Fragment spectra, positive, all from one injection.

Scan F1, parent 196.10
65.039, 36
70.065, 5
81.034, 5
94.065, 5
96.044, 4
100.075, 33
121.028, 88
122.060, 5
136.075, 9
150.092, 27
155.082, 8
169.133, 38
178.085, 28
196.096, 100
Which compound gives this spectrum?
Unassigned. It comes off at 5.5 min.

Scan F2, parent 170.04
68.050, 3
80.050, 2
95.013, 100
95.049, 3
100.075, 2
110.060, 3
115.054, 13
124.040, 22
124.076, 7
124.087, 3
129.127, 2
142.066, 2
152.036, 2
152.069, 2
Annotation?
Fragments with one fitting formula: 95.013 C5H3O2+. It comes off at 5.5 min.

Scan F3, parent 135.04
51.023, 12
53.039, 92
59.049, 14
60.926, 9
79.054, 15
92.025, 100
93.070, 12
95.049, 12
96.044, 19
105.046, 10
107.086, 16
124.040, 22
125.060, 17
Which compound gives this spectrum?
Fragments with one fitting formula: 79.054 C6H7+, 59.049 C3H7O+. It comes off at 5.5 min.

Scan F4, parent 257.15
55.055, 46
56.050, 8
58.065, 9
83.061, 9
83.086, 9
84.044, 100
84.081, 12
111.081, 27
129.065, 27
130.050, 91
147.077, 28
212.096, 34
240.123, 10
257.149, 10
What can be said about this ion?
Fragments with one fitting formula: 147.077 C5H11N2O3+, 130.050 C5H8NO3+, 129.065 C5H9N2O2+, 111.081 C7H11O+, 84.081 C5H10N+, 84.044 C4H6NO+, 83.086 C6H11+, 83.061 C4H7N2+, 58.065 C3H8N+, 56.050 C3H6N+, 55.055 C4H7+. Often a marker: 84.044 (glutamate or glutamine fragment); isomers are possible. It comes off at 5.5 min.

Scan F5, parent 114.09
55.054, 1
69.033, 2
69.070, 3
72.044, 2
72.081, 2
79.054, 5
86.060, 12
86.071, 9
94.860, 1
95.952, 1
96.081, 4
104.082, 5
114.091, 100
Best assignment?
Fragments with one fitting formula: 96.081 C6H10N+, 86.071 C3H8N3+, 86.060 C4H8NO+, 72.081 C4H10N+, 72.044 C3H6NO+, 69.070 C5H9+, 69.033 C4H5O+, 55.054 C4H7+. It comes off at 5.5 min.

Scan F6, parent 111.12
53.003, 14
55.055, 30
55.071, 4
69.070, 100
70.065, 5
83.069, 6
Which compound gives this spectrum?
Unassigned. It comes off at 5.6 min.

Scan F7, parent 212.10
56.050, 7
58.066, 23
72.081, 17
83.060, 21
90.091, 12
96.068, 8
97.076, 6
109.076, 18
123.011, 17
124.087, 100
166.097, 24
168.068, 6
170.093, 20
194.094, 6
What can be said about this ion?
Fragments with one fitting formula: 170.093 C7H12N3O2+, 97.076 C5H9N2+, 90.091 C4H12NO+, 83.060 C4H7N2+, 72.081 C4H10N+, 58.066 C3H8N+, 56.050 C3H6N+. It comes off at 5.6 min.

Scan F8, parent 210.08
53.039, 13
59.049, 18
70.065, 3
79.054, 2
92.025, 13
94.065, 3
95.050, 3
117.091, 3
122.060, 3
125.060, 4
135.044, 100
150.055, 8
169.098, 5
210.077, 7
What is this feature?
Fragments with one fitting formula: 59.049 C3H7O+, 53.039 C4H5+. It comes off at 5.6 min.

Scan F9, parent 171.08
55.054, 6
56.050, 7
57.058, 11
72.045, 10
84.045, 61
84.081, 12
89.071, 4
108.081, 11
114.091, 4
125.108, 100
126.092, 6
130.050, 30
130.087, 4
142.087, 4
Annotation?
Fragments with one fitting formula: 108.081 C7H10N+, 55.054 C4H7+. It comes off at 5.6 min.

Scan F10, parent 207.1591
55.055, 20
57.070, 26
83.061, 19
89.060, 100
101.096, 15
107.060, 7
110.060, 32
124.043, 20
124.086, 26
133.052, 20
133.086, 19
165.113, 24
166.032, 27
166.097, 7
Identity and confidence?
Fragments with one fitting formula: 165.113 C8H13N4+, 133.086 C6H13O3+, 107.060 C6H7N2+, 101.096 C6H13O+, 89.060 C4H9O2+, 83.061 C4H7N2+, 57.070 C4H9+. Often a marker: 133.086 (polyethylene glycol unit), 89.060 (polyethylene glycol unit); isomers are possible. It comes off at 5.6 min.

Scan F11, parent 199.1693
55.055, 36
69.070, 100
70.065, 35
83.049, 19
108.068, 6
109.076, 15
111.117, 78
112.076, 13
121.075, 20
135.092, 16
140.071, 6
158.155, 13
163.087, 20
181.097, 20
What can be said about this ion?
Fragments with one fitting formula: 111.117 C8H15+, 83.049 C5H7O+, 69.070 C5H9+. It comes off at 5.6 min.

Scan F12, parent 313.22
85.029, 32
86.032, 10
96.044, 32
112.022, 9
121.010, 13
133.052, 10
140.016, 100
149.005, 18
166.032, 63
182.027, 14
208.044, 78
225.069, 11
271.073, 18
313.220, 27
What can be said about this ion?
Fragments with one fitting formula: 96.044 C5H6NO+, 85.029 C4H5O2+. It comes off at 5.6 min.

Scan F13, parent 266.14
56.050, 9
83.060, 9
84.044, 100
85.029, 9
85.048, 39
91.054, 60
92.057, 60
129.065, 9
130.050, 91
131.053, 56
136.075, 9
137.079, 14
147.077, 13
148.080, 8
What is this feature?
Fragments with one fitting formula: 136.075 C8H10NO+, 130.050 C5H8NO3+, 91.054 C7H7+, 85.029 C4H5O2+, 84.044 C4H6NO+, 83.060 C4H7N2+, 56.050 C3H6N+. Often a marker: 91.054 (benzyl or tropylium), 84.044 (glutamate or glutamine fragment); isomers are possible. It comes off at 5.6 min.

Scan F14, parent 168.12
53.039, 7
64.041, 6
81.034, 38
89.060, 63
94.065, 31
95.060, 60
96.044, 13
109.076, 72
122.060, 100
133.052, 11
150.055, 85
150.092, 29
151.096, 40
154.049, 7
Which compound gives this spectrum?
No confident match or formula. It comes off at 5.6 min.

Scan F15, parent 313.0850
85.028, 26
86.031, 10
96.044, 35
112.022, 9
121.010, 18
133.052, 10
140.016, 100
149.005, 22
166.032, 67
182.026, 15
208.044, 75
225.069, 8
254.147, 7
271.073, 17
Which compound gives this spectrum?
Fragments with one fitting formula: 96.044 C5H6NO+, 85.028 C4H5O2+. It comes off at 5.6 min.

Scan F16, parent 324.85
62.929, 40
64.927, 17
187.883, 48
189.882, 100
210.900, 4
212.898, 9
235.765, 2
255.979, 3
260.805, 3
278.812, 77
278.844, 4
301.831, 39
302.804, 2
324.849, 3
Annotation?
Likely inorganic or metal-containing ion. It comes off at 5.7 min.

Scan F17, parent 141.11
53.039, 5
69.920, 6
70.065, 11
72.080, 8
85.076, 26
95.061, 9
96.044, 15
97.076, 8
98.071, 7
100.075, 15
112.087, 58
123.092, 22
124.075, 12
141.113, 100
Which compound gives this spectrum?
Fragments with one fitting formula: 72.080 C4H10N+. It comes off at 5.7 min.

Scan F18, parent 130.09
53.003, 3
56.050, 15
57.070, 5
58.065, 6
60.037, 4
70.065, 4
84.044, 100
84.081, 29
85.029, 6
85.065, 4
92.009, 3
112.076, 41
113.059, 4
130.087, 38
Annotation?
No confident match or formula. It comes off at 5.7 min.

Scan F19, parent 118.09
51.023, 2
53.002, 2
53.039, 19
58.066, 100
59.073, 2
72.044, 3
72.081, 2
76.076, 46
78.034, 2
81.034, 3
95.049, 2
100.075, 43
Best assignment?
Not annotated. It comes off at 5.7 min.

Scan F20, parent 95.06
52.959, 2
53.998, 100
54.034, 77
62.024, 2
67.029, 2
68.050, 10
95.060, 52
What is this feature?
Fragments with one fitting formula: 68.050 C4H6N+, 54.034 C3H4N+. It comes off at 5.7 min.

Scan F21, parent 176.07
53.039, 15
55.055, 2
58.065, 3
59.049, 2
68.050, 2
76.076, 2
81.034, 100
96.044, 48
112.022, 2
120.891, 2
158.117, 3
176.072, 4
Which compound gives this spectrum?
Fragments with one fitting formula: 96.044 C5H6NO+, 81.034 C5H5O+, 53.039 C4H5+. It comes off at 5.7 min.

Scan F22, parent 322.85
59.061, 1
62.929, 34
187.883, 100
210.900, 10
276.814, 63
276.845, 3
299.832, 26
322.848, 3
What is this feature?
Likely inorganic or metal-containing ion. It comes off at 5.8 min.

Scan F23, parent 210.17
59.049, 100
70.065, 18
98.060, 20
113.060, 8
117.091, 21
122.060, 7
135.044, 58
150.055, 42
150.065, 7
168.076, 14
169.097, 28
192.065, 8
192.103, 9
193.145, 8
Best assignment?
Unknown. It comes off at 5.8 min.

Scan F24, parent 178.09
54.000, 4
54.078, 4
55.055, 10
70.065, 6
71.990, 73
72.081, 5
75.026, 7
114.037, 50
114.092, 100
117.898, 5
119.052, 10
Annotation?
Fragments with one fitting formula: 72.081 C4H10N+, 70.065 C4H8N+, 55.055 C4H7+. It comes off at 5.8 min.

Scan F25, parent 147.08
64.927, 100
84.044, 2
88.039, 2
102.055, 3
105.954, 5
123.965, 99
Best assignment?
Likely inorganic or metal-containing ion. It comes off at 5.8 min.

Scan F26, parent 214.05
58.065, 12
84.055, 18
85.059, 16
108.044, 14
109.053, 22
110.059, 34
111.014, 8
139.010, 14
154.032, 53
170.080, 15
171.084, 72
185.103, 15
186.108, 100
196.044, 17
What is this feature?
Fragments with one fitting formula: 108.044 C6H6NO+, 84.055 C3H6N3+, 58.065 C3H8N+. It comes off at 5.8 min.

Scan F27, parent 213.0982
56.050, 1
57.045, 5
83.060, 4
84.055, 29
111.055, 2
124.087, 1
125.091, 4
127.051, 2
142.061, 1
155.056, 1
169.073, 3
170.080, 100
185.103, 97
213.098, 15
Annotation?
Fragments with one fitting formula: 84.055 C3H6N3+. It comes off at 5.8 min.

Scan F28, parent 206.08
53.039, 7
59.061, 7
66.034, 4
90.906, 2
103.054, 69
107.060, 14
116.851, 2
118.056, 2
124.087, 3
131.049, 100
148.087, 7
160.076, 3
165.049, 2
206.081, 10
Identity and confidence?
Fragments with one fitting formula: 148.087 C8H10N3+, 103.054 C8H7+, 59.061 C2H7N2+, 53.039 C4H5+. It comes off at 5.8 min.

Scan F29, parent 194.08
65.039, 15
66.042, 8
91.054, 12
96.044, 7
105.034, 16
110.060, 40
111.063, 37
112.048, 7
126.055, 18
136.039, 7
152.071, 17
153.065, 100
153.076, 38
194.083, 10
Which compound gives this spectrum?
Fragments with one fitting formula: 153.076 C5H13O5+, 152.071 C8H10NO2+, 126.055 C6H8NO2+, 110.060 C6H8NO+, 96.044 C5H6NO+, 91.054 C7H7+, 65.039 C5H5+. It comes off at 5.9 min.

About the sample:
Sample origin: Homo sapiens
Instrument: Q Exactive
Preparation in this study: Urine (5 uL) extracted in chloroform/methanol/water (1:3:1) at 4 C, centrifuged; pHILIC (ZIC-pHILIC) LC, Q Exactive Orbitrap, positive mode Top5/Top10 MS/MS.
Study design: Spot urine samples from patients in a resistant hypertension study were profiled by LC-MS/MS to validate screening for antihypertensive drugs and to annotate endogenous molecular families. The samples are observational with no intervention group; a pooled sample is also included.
Extract: chloroform/methanol/water (1:3:1)
Material: urine
Clinical group: resistant hypertension patients
Smoking: NonSmoker
Method: pHILIC, Q Exactive, positive mode MS/MS
Project: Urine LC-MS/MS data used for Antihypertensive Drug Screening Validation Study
